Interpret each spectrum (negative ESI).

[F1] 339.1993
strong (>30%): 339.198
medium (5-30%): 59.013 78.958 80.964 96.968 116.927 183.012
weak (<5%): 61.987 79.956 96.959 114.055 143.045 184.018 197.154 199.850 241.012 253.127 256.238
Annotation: Ion formula C19H31O3S-; adduct and structure open.

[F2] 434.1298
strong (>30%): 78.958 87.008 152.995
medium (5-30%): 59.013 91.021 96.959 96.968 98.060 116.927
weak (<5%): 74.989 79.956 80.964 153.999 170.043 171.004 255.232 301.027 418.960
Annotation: By mass alone: 98.060 C5H8NO-, 87.008 C3H3O3-, 59.013 C2H3O2-. No confident formula. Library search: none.

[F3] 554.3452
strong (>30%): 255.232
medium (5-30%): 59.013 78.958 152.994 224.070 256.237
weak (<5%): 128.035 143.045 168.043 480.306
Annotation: Tentatively the lipid LPC 16:0 (C24H50NO7P, [M+CH3COO]-). (p = 0.65).
Assigned peaks: 59.013 = C2H3O2- | 78.958 = O3P- | 128.035 = C5H6NO3- | 152.994 = C3H6O5P- | 224.070 = C14H10NO2- | 255.232 = C16H31O2- | 480.306 = C23H47NO7P- (C3H6O2 lost)

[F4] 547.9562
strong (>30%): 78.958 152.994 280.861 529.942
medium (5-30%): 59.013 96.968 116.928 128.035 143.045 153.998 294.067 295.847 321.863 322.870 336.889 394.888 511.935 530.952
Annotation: Reads as inorganic or metal-containing ion. (p = 0.80).

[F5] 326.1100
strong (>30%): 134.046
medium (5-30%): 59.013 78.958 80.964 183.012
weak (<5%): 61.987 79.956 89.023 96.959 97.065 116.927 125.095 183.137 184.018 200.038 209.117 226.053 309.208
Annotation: By mass alone: 134.046 C5H4N5-, 59.013 C2H3O2-. Commonly read as 134.046 (deprotonated adenine), though other structures fit. Formula candidates: C12H16N5O6-, score 0.26. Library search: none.

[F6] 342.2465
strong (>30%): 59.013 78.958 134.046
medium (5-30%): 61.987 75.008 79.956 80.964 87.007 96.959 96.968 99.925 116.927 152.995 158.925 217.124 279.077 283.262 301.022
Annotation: By mass alone: 87.007 C3H3O3-, 75.008 C2H3O3-, 59.013 C2H3O2-. No confident formula. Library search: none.

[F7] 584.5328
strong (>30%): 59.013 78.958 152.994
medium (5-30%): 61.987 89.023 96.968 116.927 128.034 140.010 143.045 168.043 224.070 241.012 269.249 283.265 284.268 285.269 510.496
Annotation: By mass alone: 143.045 C5H7N2O3-, 128.034 C5H6NO3-, 89.023 C3H5O3-, 59.013 C2H3O2-. No confident formula. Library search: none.

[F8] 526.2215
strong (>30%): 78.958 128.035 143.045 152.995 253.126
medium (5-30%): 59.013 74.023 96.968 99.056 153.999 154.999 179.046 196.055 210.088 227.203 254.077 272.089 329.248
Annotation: Likely formula C24H37N3O8S ([M-H]-, ion C24H36N3O8S-).

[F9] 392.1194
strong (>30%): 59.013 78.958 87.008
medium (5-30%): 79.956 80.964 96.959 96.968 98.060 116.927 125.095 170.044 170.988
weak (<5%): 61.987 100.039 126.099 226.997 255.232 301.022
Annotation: Likely formula C15H23NO11 ([M-H]-, ion C15H22NO11-). (p = 0.85).
Candidates for C15H23NO11 [M-H]-, with the chance of each: CC(=O)NC1C(O)CC(O)(C(=O)O)OC1C(O)C(COC(C)=O)OC(C)=O 0.09 | CC(=O)NC1C(O)CC(O)(C(=O)O)OC1C(OC(C)=O)C(O)COC(C)=O 0.07 | something else 0.84
Assigned peaks: 59.013 = C2H3O2- | 87.008 = C3H3O3- | 98.060 = C5H8NO- | 125.095 = C8H13O- | 170.044 = C7H8NO4-

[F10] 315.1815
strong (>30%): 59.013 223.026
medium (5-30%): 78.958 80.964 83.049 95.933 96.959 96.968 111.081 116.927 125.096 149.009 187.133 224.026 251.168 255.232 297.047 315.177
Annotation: Ion formula C16H27O6-; adduct and structure open. This scan alone may not settle the call. Much of the strong signal is not assigned to this ion.

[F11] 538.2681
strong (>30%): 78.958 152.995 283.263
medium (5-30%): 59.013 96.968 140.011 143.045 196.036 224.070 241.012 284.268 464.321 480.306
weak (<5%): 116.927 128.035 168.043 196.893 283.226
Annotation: By mass alone: 143.045 C5H7N2O3-, 59.013 C2H3O2-. No confident formula. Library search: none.

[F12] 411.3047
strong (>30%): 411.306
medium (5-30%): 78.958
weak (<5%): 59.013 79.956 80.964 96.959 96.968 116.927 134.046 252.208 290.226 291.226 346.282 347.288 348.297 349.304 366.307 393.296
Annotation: Losses from the precursor: CH2O2 + H2O to 347.288. By mass alone: 59.013 C2H3O2-. No confident formula. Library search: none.

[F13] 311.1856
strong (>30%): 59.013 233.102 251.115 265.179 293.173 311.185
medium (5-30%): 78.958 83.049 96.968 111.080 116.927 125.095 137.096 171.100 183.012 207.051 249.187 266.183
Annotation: Ion formula C17H27O5-; adduct and structure open.

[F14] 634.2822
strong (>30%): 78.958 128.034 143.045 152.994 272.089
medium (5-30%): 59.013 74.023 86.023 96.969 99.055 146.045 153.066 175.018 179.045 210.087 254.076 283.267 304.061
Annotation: By mass alone: 153.066 C7H9N2O2-, 146.045 C5H8NO4-, 143.045 C5H7N2O3-, 128.034 C5H6NO3-, 99.055 C4H7N2O-, 86.023 C3H4NO2-, 59.013 C2H3O2-. No confident formula. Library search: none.

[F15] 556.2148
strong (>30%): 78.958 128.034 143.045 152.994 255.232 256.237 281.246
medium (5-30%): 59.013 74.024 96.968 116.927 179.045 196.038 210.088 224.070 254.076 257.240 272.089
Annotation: By mass alone: 143.045 C5H7N2O3-, 128.034 C5H6NO3-, 74.024 C2H4NO2-. No confident formula. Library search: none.

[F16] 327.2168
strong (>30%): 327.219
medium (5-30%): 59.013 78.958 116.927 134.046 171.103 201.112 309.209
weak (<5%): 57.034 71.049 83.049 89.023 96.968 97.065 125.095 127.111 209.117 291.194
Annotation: Losses from the precursor: 2 H2O to 291.194. By mass alone: 89.023 C3H5O3-, 83.049 C5H7O-, 59.013 C2H3O2-, 57.034 C3H5O-. Commonly read as 89.023 (lactate), though other structures fit. No confident formula. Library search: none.

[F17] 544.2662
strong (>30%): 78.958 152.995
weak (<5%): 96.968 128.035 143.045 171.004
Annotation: Likely the lipid LPS 18:1 (C24H46NO9P, [M+Na-2H]-). Another ion of the same compound would help confirm this. (p = 0.70).
Assigned peaks: 78.958 = O3P- | 96.968 = H2O4P-

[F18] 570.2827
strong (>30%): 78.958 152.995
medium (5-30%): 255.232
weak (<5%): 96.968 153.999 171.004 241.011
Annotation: Likely the lipid LPS 22:5 (C28H46NO9P, [M-H]-). (p = 0.77).
Assigned peaks: 78.958 = O3P- | 96.968 = H2O4P- | 152.995 = C3H6O5P- | 255.232 = C16H31O2-

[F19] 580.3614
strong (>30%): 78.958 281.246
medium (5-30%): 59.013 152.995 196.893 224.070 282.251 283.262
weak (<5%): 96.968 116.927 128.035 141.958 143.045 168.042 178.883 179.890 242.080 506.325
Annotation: Tentatively the lipid LPC 18:1 (C26H52NO7P, [M+CH3COO]-). (p = 0.62).
Assigned peaks: 59.013 = C2H3O2- | 78.958 = O3P- | 152.995 = C3H6O5P- | 224.070 = C14H10NO2- | 281.246 = C18H33O2- | 283.262 = C18H35O2-

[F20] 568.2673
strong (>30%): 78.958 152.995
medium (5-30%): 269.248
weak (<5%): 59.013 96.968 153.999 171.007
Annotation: Tentatively the lipid LPS 22:6 (C28H44NO9P, [M-H]-). (p = 0.53).
Assigned peaks: 78.958 = O3P- | 96.968 = H2O4P- | 152.995 = C3H6O5P-

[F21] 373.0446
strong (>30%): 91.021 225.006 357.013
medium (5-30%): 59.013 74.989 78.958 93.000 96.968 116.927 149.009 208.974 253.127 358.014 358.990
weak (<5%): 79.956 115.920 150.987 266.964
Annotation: By mass alone: 59.013 C2H3O2-. Formula candidates: C12H13N4O8S-, score 0.12; C15H18ClN2O3S2-, score 0.08. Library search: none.

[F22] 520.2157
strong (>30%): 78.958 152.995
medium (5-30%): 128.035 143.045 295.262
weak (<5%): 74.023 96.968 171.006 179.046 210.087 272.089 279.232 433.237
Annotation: By mass alone: 143.045 C5H7N2O3-, 128.035 C5H6NO3-. No confident formula. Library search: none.

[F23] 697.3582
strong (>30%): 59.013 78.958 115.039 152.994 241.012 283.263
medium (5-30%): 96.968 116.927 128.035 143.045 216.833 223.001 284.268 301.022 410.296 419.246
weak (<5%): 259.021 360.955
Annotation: Tentatively the lipid PI 23:1;O (C32H59O14P, [M-H]-). (p = 0.88).
Assigned peaks: 59.013 = C2H3O2- | 78.958 = O3P- | 96.968 = H2O4P- | 115.039 = C5H7O3- | 152.994 = C3H6O5P- | 259.021 = C6H12O9P- | 283.263 = C18H35O2-

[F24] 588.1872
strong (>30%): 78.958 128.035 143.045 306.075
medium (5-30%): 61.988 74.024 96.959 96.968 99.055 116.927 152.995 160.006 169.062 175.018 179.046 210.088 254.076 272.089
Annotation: By mass alone: 143.045 C5H7N2O3-, 128.035 C5H6NO3-, 99.055 C4H7N2O-, 74.024 C2H4NO2-. No confident formula. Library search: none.

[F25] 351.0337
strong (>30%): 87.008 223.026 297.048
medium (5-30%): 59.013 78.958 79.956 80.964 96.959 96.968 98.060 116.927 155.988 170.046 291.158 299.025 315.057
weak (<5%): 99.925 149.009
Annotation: By mass alone: 87.008 C3H3O3-, 59.013 C2H3O2-. No confident formula. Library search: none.

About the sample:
Study organism: Rattus norvegicus
MS platform: Thermo Q Exactive HF-X Orbitrap
Method: negative ion mode, reversed phase HSS T3
Sample metadata: chromatography: Reversed phase; ACQUITY UPLC HSS T3 (100 x 2.1mm,1.8um); material: Rat H9C2 cell line
Data set: The metabolic effects of succinylation and desuccinylation of HADHB at lysine 292
